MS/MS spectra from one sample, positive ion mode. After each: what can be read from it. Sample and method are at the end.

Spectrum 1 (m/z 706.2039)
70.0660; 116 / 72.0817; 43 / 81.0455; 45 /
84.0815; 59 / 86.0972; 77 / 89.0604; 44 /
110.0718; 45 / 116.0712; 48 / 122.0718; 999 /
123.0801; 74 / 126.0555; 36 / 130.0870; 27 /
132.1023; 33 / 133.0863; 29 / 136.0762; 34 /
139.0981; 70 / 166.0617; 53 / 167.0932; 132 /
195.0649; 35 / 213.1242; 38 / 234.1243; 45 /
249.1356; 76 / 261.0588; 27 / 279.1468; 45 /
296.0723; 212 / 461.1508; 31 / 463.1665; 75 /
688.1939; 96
Fragments with one fitting formula: 139.0981 C6H11N4+, 122.0718 C6H8N3+, 86.0972 C5H12N+, 84.0815 C5H10N+, 70.0660 C4H8N+. RT = 10.5 min

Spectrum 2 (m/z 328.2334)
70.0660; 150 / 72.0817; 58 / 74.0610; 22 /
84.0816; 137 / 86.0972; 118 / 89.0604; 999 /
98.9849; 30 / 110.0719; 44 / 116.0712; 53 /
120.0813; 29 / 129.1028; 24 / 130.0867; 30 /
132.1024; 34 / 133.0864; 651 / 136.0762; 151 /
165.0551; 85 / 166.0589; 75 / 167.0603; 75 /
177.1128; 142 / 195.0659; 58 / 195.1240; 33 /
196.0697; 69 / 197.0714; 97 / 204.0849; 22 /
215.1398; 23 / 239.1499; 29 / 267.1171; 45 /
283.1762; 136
[M+NH4]+ of C14H30O7; best candidate, uncertain: CCOCCOCCOCCOCCOCCOCCO. Likely class: Organooxygen compounds. A better scan would help confirm this. Estimated probability 0.55. RT = 10.5 min.
Candidates for C14H30O7 [M+NH4]+, with the chance of each: CCOCCOCCOCCOCCOCCOCCO (55%); other (45%)
Assigned peaks: m/z 283.1762 C12H27O7+ (C2H7N lost); m/z 177.1128 C8H17O4+ (C6H17NO3 lost); m/z 133.0864 C6H13O3+ (C8H21NO4 lost); m/z 89.0604 C4H9O2+

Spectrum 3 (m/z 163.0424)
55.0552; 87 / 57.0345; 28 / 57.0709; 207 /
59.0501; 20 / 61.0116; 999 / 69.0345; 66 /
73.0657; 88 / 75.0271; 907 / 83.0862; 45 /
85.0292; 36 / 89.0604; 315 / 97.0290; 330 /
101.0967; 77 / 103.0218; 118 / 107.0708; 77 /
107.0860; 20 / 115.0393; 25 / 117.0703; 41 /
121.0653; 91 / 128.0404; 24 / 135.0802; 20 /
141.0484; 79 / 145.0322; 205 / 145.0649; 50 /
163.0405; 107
[M+H]+ of C6H10O3S; best candidate, uncertain: 5-methylsulfanyl-3-oxopentanoic acid, CSCCC(=O)CC(=O)O. Estimated probability 0.52. RT = 10.5 min.
Candidates for C6H10O3S [M+H]+, with the chance of each: 5-methylsulfanyl-3-oxopentanoic acid, CSCCC(=O)CC(=O)O (52%); 1,2-dihydroxy-5-(methylthio)pent-1-en-3-one, CSCCC(=O)C(O)=CO (13%); other (35%)
Assigned peaks: m/z 145.0322 C6H9O2S+ (H2O lost); m/z 103.0218 C4H7OS+ (C2H4O2 lost); m/z 97.0290 C5H5O2+ (CH6OS lost); m/z 89.0604 C4H9O2+ (C2H2OS lost); m/z 83.0862 C6H11+ (SO3 lost); m/z 75.0271 C3H7S+ (C3H4O3 lost); m/z 73.0657 C4H9O+ (C2H2O2S lost); m/z 69.0345 C4H5O+ (C2H6O2S lost); m/z 61.0116 C2H5S+ (C4H6O3 lost); m/z 57.0709 C4H9+ (C2H2O3S lost); m/z 55.0552 C4H7+ (C2H4O3S lost)

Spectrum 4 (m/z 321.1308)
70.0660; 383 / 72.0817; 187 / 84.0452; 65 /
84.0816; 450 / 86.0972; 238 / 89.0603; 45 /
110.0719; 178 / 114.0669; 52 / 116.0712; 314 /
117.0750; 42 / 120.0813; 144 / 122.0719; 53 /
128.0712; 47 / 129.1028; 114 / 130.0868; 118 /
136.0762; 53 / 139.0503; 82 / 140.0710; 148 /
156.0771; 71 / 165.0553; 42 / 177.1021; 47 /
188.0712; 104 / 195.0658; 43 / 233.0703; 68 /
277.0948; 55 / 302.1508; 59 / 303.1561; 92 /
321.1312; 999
Fragments with one fitting formula: 156.0771 C6H10N3O2+, 139.0503 C6H7N2O2+, 136.0762 C8H10NO+, 130.0868 C6H12NO2+, 129.1028 C6H13N2O+, 128.0712 C6H10NO2+, 122.0719 C6H8N3+, 120.0813 C8H10N+, 116.0712 C5H10NO2+, 114.0669 C4H8N3O+, 110.0719 C5H8N3+, 89.0603 C4H9O2+, 86.0972 C5H12N+, 84.0816 C5H10N+, 84.0452 C4H6NO+, 72.0817 C4H10N+, 70.0660 C4H8N+. Ranked ion formulas (unconfirmed): C12H21N2O8+ 0.09. RT = 10.5 min

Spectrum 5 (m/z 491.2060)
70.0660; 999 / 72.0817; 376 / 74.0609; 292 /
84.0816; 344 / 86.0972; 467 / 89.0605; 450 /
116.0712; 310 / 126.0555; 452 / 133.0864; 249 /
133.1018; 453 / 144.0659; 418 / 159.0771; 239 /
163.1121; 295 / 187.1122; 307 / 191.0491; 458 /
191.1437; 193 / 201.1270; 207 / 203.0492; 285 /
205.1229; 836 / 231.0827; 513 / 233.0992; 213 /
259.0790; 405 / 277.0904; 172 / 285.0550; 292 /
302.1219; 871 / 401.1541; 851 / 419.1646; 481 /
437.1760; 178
Neutral losses: 3 H2O to 437.1760. Fragments with one fitting formula: 159.0771 C6H11N2O3+, 144.0659 C6H10NO3+, 133.1018 C10H13+, 133.0864 C6H13O3+, 126.0555 C6H8NO2+, 116.0712 C5H10NO2+, 89.0605 C4H9O2+, 86.0972 C5H12N+, 84.0816 C5H10N+, 74.0609 C3H8NO+, 72.0817 C4H10N+, 70.0660 C4H8N+. RT = 10.5 min

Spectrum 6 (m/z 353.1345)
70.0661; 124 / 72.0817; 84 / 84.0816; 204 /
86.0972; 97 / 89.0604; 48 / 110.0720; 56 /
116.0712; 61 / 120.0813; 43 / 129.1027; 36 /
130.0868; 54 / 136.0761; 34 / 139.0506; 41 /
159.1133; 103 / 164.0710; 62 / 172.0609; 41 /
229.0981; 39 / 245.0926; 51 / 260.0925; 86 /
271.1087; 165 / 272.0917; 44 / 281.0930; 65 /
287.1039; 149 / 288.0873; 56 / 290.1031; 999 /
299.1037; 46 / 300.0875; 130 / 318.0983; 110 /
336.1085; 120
Ion formula C16H21N2O7+; adduct and structure open. A better scan would help confirm this. Estimated probability 0.90. RT = 10.5 min.
Assigned peaks: m/z 336.1085 C16H18NO7+ (NH3 lost); m/z 318.0983 C16H16NO6+ (H2O + NH3 lost); m/z 300.0875 C16H14NO5+ (2 H2O + NH3 lost); m/z 299.1037 C16H15N2O4+ (3 H2O lost); m/z 290.1031 C15H16NO5+ (CH5NO2 lost); m/z 288.0873 C15H14NO5+ (CH7NO2 lost); m/z 287.1039 C15H15N2O4+ (CH6O3 lost); m/z 281.0930 C16H13N2O3+ (H8O4 lost); m/z 271.1087 C15H15N2O3+ (CH6O4 lost); m/z 260.0925 C14H14NO4+ (C2H7NO3 lost); m/z 245.0926 C13H13N2O3+ (C3H8O4 lost); m/z 172.0609 C7H10NO4+ (C9H11NO3 lost); m/z 164.0710 C9H10NO2+ (C7H11NO5 lost); m/z 159.1133 C7H15N2O2+ (C9H6O5 lost); m/z 139.0506 C6H7N2O2+; m/z 130.0868 C6H12NO2+; m/z 120.0813 C8H10N+; m/z 116.0712 C5H10NO2+; m/z 89.0604 C4H9O2+; m/z 86.0972 C5H12N+; m/z 84.0816 C5H10N+; m/z 72.0817 C4H10N+; m/z 70.0661 C4H8N+

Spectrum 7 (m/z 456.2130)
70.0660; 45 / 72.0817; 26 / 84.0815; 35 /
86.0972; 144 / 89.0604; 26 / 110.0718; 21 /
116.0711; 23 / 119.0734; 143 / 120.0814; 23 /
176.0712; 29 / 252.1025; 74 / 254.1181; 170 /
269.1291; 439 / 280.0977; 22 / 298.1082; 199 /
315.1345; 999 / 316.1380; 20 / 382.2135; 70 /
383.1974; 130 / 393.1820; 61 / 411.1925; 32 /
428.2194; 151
Tentatively Renieramide, CC(C)CC1NC(=O)C(N)Cc2ccc(O)c(c2)Oc2ccc(cc2)CC(C(=O)O)NC1=O or a related isomer (C24H29N3O6, [M+H]+). Likely class: Carboxylic acids and derivatives. Estimated probability 0.51. RT = 10.5 min.
Candidates for C24H29N3O6 [M+H]+, with the chance of each: Renieramide, CC(C)CC1NC(=O)C(N)Cc2ccc(O)c(c2)Oc2ccc(cc2)CC(C(=O)O)NC1=O (19%); CCC(C)C1NC(=O)C(N)Cc2ccc(O)c(c2)Oc2ccc(cc2)CC(C(=O)O)NC1=O (in silico) (7%); other (74%)
Assigned peaks: m/z 428.2194 C23H30N3O5+ (CO lost); m/z 393.1820 C23H25N2O4+ (CH5NO2 lost); m/z 383.1974 C22H27N2O4+ (C2H3NO2 lost); m/z 382.2135 C22H28N3O3+ (C2H2O3 lost); m/z 315.1345 C17H19N2O4+ (C7H11NO2 lost); m/z 298.1082 C17H16NO4+ (C7H14N2O2 lost); m/z 269.1291 C16H17N2O2+ (C8H13NO4 lost); m/z 254.1181 C16H16NO2+; m/z 252.1025 C16H14NO2+; m/z 119.0734 C8H9N+•; m/z 86.0972 C5H12N+; m/z 70.0660 C4H8N+

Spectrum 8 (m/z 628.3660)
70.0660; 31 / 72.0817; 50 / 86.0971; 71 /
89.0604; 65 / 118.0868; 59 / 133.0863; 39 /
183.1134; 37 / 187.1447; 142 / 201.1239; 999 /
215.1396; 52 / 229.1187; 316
Fragments with one fitting formula: 118.0868 C5H12NO2+, 89.0604 C4H9O2+, 86.0971 C5H12N+. RT = 10.5 min

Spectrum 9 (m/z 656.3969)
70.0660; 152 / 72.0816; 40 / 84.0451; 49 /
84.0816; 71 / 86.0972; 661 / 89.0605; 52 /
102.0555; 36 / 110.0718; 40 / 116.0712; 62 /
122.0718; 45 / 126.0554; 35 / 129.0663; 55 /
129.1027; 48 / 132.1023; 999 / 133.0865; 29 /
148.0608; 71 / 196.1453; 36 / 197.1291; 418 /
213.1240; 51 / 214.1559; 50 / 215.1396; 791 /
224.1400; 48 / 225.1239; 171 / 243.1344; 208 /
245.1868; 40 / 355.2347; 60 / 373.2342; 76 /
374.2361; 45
Fragments with one fitting formula: 132.1023 C6H14NO2+, 129.0663 C5H9N2O2+, 116.0712 C5H10NO2+, 89.0605 C4H9O2+, 86.0972 C5H12N+, 84.0816 C5H10N+, 70.0660 C4H8N+. RT = 10.5 min

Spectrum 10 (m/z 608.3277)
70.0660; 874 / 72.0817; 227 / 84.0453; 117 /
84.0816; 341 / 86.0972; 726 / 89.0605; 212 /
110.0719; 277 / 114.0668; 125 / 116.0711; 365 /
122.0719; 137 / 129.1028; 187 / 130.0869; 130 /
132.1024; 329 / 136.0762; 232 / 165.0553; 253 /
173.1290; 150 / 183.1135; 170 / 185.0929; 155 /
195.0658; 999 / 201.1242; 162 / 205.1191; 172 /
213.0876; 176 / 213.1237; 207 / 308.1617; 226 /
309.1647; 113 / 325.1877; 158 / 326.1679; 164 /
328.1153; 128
Fragments with one fitting formula: 136.0762 C8H10NO+, 132.1024 C6H14NO2+, 130.0869 C6H12NO2+, 129.1028 C6H13N2O+, 122.0719 C6H8N3+, 116.0711 C5H10NO2+, 114.0668 C4H8N3O+, 110.0719 C5H8N3+, 89.0605 C4H9O2+, 86.0972 C5H12N+, 84.0816 C5H10N+, 84.0453 C4H6NO+, 72.0817 C4H10N+, 70.0660 C4H8N+. RT = 10.5 min

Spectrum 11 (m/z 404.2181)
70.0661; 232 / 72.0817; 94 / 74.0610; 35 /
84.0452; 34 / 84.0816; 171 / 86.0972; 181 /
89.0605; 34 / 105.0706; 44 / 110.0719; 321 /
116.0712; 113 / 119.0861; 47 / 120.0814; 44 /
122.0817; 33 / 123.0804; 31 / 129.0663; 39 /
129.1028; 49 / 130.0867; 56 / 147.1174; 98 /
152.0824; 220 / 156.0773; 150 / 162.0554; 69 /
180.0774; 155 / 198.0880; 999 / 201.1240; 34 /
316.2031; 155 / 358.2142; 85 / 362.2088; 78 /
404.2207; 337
Ranked ion formulas (unconfirmed): C21H30N3O5+ 0.68. If right, neutral C21H29N3O5, [M+H]+. If C21H30N3O5+: peaks explained: 362.2088 C19H28N3O4+, 358.2142 C20H28N3O3+, 316.2031 C18H26N3O2+, 198.0880 C8H12N3O3+, 180.0774 C8H10N3O2+, 162.0554 C9H8NO2+, 156.0773 C6H10N3O2+, 152.0824 C7H10N3O+, 147.1174 C11H15+, 130.0867 C6H12NO2+, 129.1028 C6H13N2O+, 120.0814 C8H10N+, 119.0861 C9H11+, 116.0712 C5H10NO2+, 110.0719 C5H8N3+, 105.0706 C8H9+, 86.0972 C5H12N+, 84.0816 C5H10N+, 72.0817 C4H10N+, 70.0661 C4H8N+. RT = 10.5 min

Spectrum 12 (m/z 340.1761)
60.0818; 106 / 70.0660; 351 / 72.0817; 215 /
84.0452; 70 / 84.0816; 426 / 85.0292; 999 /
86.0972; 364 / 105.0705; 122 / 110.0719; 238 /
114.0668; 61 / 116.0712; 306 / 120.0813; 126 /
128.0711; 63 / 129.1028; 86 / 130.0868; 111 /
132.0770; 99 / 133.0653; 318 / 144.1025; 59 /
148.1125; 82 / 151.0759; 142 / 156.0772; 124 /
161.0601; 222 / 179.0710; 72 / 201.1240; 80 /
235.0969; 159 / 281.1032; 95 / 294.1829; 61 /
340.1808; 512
Ranked ion formulas (unconfirmed): C17H26NO6+ 0.80. If C17H26NO6+: peaks explained: 281.1032 C14H17O6+, 235.0969 C13H15O4+, 179.0710 C10H11O3+, 161.0601 C10H9O2+, 151.0759 C9H11O2+, 133.0653 C9H9O+, 105.0705 C8H9+, 85.0292 C4H5O2+. RT = 10.5 min

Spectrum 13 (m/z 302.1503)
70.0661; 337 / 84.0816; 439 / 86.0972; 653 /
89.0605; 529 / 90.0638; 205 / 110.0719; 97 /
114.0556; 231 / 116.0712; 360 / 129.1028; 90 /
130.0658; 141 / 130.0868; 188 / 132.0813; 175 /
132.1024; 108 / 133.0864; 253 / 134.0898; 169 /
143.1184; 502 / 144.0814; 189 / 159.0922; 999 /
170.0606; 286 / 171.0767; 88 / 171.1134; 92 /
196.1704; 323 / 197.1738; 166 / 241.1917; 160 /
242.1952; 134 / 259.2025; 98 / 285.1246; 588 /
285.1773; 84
[M+H]+ of C16H19N3O3; probably trp-pro, NC(Cc1c[nH]c2ccccc12)C(=O)N1CCCC1C(=O)O or a near isomer. Likely class: Carboxylic acids and derivatives. Estimated probability 0.75. RT = 10.6 min.
Candidates for C16H19N3O3 [M+H]+, with the chance of each: trp-pro, NC(Cc1c[nH]c2ccccc12)C(=O)N1CCCC1C(=O)O (75%); other (25%)
Assigned peaks: m/z 285.1246 C16H17N2O3+ (NH3 lost); m/z 171.1134 C8H15N2O2+ (C8H5NO lost); m/z 171.0767 C7H11N2O3+ (C9H9N lost); m/z 170.0606 C11H8NO+ (C5H12N2O2 lost); m/z 159.0922 C10H11N2+ (C6H9NO3 lost); m/z 144.0814 C10H10N+ (C6H10N2O3 lost); m/z 143.1184 C7H15N2O+ (C9H5NO2 lost); m/z 132.1024 C6H14NO2+ (C10H6N2O lost); m/z 132.0813 C9H10N+ (C7H10N2O3 lost); m/z 130.0868 C6H12NO2+ (C10H8N2O lost); m/z 130.0658 C9H8N+ (C7H12N2O3 lost); m/z 129.1028 C6H13N2O+ (C10H7NO2 lost); m/z 116.0712 C5H10NO2+ (C11H10N2O lost); m/z 114.0556 C5H8NO2+ (C11H12N2O lost); m/z 110.0719 C5H8N3+ (C11H12O3 lost); m/z 86.0972 C5H12N+; m/z 84.0816 C5H10N+; m/z 70.0661 C4H8N+

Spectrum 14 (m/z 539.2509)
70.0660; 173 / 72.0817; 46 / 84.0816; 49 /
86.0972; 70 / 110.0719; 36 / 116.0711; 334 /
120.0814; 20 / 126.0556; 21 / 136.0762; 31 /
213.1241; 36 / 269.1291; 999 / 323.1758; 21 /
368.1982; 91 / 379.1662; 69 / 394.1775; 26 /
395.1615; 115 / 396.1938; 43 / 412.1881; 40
Likely formula C28H34N4O7 ([M+H]+, ion C28H35N4O7+). Estimated probability 0.76. RT = 10.6 min.
Candidates for C28H34N4O7 [M+H]+, with the chance of each: CC(C)C1NC(=O)C(N)Cc2ccc(O)c(c2)Oc2ccc(cc2)CC(C(=O)N2CCCC2C(=O)O)NC1=O (in silico) (13%); other (87%)
Assigned peaks: m/z 396.1938 C22H26N3O4+ (C6H9NO3 lost); m/z 395.1615 C22H23N2O5+ (C6H12N2O2 lost); m/z 379.1662 C22H23N2O4+ (C6H12N2O3 lost); m/z 368.1982 C21H26N3O3+ (C7H9NO4 lost); m/z 269.1291 C16H17N2O2+; m/z 116.0711 C5H10NO2+; m/z 86.0972 C5H12N+; m/z 84.0816 C5H10N+; m/z 72.0817 C4H10N+; m/z 70.0660 C4H8N+

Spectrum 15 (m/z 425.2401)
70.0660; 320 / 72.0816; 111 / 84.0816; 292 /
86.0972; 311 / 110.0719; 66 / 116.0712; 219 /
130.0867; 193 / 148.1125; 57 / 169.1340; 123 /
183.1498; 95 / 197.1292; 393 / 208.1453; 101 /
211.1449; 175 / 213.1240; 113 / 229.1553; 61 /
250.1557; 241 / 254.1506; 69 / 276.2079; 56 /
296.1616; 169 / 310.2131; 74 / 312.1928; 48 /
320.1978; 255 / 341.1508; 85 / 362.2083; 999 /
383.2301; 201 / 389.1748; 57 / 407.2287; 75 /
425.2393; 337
Ion formula probably C20H33N4O6+. Estimated probability 0.79. RT = 10.6 min.
Assigned peaks: m/z 425.2393 C20H33N4O6+ precursor; m/z 383.2301 C18H31N4O5+ (C2H2O lost); m/z 362.2083 C19H28N3O4+ (CH5NO2 lost); m/z 320.1978 C17H26N3O3+ (C3H7NO3 lost); m/z 312.1928 C15H26N3O4+ (C5H7NO2 lost); m/z 310.2131 C16H28N3O3+ (C4H5NO3 lost); m/z 296.1616 C14H22N3O4+ (C6H11NO2 lost); m/z 276.2079 C16H26N3O+ (C4H7NO5 lost); m/z 254.1506 C12H20N3O3+ (C8H13NO3 lost); m/z 250.1557 C13H20N3O2+ (C7H13NO4 lost); m/z 229.1553 C11H21N2O3+ (C9H12N2O3 lost); m/z 213.1240 C10H17N2O3+; m/z 211.1449 C11H19N2O2+; m/z 208.1453 C11H18N3O+; m/z 197.1292 C10H17N2O2+; m/z 183.1498 C10H19N2O+; m/z 169.1340 C9H17N2O+; m/z 148.1125 C10H14N+; m/z 130.0867 C6H12NO2+; m/z 116.0712 C5H10NO2+; m/z 110.0719 C5H8N3+; m/z 86.0972 C5H12N+; m/z 84.0816 C5H10N+; m/z 72.0816 C4H10N+; m/z 70.0660 C4H8N+

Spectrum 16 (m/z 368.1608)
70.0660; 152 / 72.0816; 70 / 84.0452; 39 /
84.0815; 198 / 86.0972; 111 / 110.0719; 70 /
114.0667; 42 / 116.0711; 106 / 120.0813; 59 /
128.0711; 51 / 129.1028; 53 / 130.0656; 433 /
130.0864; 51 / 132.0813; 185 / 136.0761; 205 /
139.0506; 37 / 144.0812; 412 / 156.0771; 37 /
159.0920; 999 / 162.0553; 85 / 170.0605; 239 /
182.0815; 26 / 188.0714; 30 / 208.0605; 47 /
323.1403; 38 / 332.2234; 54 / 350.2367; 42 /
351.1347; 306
Tentatively Tryptophyltyrosine, NC(Cc1c[nH]c2ccccc12)C(=O)NC(Cc1ccc(O)cc1)C(=O)O or a related isomer (C20H21N3O4, [M+H]+). Likely class: Carboxylic acids and derivatives. Estimated probability 0.53. RT = 10.6 min.
Candidates for C20H21N3O4 [M+H]+, with the chance of each: Tryptophyltyrosine, NC(Cc1c[nH]c2ccccc12)C(=O)NC(Cc1ccc(O)cc1)C(=O)O (40%); YW dipeptide, NC(Cc1ccc(O)cc1)C(=O)NC(Cc1c[nH]c2ccccc12)C(=O)O (4%); other (56%)
Assigned peaks: m/z 351.1347 C20H19N2O4+ (NH3 lost); m/z 170.0605 C11H8NO+ (C9H14N2O3 lost); m/z 162.0553 C9H8NO2+; m/z 159.0920 C10H11N2+; m/z 144.0812 C10H10N+; m/z 136.0761 C8H10NO+; m/z 132.0813 C9H10N+; m/z 130.0864 C6H12NO2+; m/z 130.0656 C9H8N+; m/z 129.1028 C6H13N2O+; m/z 128.0711 C6H10NO2+; m/z 120.0813 C8H10N+; m/z 116.0711 C5H10NO2+; m/z 114.0667 C4H8N3O+; m/z 110.0719 C5H8N3+; m/z 86.0972 C5H12N+; m/z 84.0815 C5H10N+; m/z 72.0816 C4H10N+; m/z 70.0660 C4H8N+

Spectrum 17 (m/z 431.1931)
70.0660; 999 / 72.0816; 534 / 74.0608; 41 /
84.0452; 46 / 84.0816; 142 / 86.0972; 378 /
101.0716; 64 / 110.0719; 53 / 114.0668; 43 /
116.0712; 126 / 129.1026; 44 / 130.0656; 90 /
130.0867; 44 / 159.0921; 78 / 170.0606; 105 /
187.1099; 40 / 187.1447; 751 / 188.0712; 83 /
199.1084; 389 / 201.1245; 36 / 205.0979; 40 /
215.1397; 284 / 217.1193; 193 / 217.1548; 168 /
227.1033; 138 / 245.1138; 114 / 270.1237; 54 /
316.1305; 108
Likely formula C21H26N4O6 ([M+H]+, ion C21H27N4O6+). Estimated probability 0.77. RT = 10.6 min.
Assigned peaks: m/z 316.1305 C16H18N3O4+ (C5H9NO2 lost); m/z 245.1138 C10H17N2O5+ (C11H10N2O lost); m/z 227.1033 C10H15N2O4+; m/z 217.1193 C9H17N2O4+; m/z 215.1397 C10H19N2O3+; m/z 205.0979 C11H13N2O2+; m/z 199.1084 C9H15N2O3+; m/z 188.0712 C11H10NO2+; m/z 187.1447 C9H19N2O2+; m/z 170.0606 C11H8NO+; m/z 159.0921 C10H11N2+; m/z 130.0867 C6H12NO2+; m/z 130.0656 C9H8N+; m/z 129.1026 C6H13N2O+; m/z 116.0712 C5H10NO2+; m/z 114.0668 C4H8N3O+; m/z 110.0719 C5H8N3+; m/z 101.0716 C4H9N2O+; m/z 86.0972 C5H12N+; m/z 84.0816 C5H10N+; m/z 84.0452 C4H6NO+; m/z 74.0608 C3H8NO+; m/z 72.0816 C4H10N+; m/z 70.0660 C4H8N+

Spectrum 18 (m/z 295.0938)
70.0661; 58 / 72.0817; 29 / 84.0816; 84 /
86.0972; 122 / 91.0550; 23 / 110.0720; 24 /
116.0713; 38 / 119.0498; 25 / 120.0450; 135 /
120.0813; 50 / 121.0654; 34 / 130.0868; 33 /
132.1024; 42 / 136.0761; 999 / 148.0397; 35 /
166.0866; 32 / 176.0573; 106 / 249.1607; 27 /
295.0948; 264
Likely formula C13H14N2O6 ([M+H]+, ion C13H15N2O6+). A better scan would help confirm this. Estimated probability 0.82. RT = 10.6 min.
Assigned peaks: m/z 295.0948 C13H15N2O6+ precursor; m/z 136.0761 C8H10NO+ (C5H5NO5 lost); m/z 120.0813 C8H10N+ (C5H5NO6 lost); m/z 120.0450 C7H6NO+ (C6H9NO5 lost); m/z 84.0816 C5H10N+; m/z 70.0661 C4H8N+

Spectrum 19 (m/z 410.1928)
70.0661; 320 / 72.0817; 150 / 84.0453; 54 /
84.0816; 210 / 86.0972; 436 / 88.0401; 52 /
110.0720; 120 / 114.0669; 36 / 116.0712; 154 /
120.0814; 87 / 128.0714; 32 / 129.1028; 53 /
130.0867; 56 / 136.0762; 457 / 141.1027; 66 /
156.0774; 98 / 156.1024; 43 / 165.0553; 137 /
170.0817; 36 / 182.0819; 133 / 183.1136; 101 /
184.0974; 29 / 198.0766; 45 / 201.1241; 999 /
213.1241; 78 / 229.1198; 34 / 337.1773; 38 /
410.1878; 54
Tentatively Asp-Ile-Tyr, CCC(C)C(NC(=O)C(N)CC(=O)O)C(=O)NC(Cc1ccc(O)cc1)C(=O)O or a related isomer (C19H27N3O7, [M+H]+). Likely class: Polypeptides. Estimated probability 0.52. RT = 10.6 min.
Candidates for C19H27N3O7 [M+H]+, with the chance of each: Asp-Ile-Tyr, CCC(C)C(NC(=O)C(N)CC(=O)O)C(=O)NC(Cc1ccc(O)cc1)C(=O)O (32%); Asp-Leu-Tyr, CC(C)CC(NC(=O)C(N)CC(=O)O)C(=O)NC(Cc1ccc(O)cc1)C(=O)O (8%); other (60%)
Assigned peaks: m/z 213.1241 C10H17N2O3+ (C9H11NO4 lost); m/z 201.1241 C9H17N2O3+; m/z 198.0766 C9H12NO4+; m/z 183.1136 C9H15N2O2+; m/z 182.0819 C9H12NO3+; m/z 165.0553 C9H9O3+; m/z 156.1024 C8H14NO2+; m/z 156.0774 C6H10N3O2+; m/z 141.1027 C7H13N2O+; m/z 136.0762 C8H10NO+; m/z 130.0867 C6H12NO2+; m/z 129.1028 C6H13N2O+; m/z 120.0814 C8H10N+; m/z 116.0712 C5H10NO2+; m/z 110.0720 C5H8N3+; m/z 88.0401 C3H6NO2+; m/z 86.0972 C5H12N+; m/z 84.0816 C5H10N+; m/z 84.0453 C4H6NO+; m/z 72.0817 C4H10N+; m/z 70.0661 C4H8N+

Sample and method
Source: Mus musculus
Mass spectrometer: Q-Exactive
Preparation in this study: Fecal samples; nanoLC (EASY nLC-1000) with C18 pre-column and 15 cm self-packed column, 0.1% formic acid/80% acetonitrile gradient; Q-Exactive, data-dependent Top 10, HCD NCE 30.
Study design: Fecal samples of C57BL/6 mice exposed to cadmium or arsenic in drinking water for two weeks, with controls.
Time: 2 weeks exposure
Method: nanoLC Q-Exactive positive DDA
Material: feces
Medium: drinking water
Strain: C57BL/6
Data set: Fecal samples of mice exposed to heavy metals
